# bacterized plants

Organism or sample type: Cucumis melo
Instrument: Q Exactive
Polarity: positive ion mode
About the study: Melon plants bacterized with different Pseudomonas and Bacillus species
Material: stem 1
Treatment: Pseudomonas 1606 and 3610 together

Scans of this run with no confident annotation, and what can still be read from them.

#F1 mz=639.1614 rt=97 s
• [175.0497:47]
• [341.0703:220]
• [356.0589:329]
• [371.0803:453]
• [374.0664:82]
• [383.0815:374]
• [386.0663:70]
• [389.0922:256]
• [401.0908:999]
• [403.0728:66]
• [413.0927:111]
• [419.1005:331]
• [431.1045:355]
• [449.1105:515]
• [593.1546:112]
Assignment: Mass differences fit CH2O2 to 593.1546. Tentative formulas, best first: C34H27N2O11+ (score 0.28, explains 100%).

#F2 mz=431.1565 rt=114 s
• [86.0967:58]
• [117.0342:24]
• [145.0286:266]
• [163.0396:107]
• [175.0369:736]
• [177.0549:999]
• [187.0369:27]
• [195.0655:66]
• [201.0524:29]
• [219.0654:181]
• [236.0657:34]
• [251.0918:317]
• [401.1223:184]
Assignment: Mass differences fit C6H12O6 to 251.0918. Small ions: 86.0967 C5H12N+.

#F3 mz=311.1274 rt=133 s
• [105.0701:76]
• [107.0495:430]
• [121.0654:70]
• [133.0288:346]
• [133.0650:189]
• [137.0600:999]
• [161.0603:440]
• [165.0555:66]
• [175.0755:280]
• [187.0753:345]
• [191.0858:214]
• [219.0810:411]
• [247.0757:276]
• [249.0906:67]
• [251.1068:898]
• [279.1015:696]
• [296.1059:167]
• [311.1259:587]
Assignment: Mass differences fit CH4O to 279.1015, C2H4O2 to 251.1068. Small ions: 121.0654 C8H9O+, 107.0495 C7H7O+, 105.0701 C8H9+. Tentative formulas, best first: C19H19O4+ (score 0.47, explains 95%). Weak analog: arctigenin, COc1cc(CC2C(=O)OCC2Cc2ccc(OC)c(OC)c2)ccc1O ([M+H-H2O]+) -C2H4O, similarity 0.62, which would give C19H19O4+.
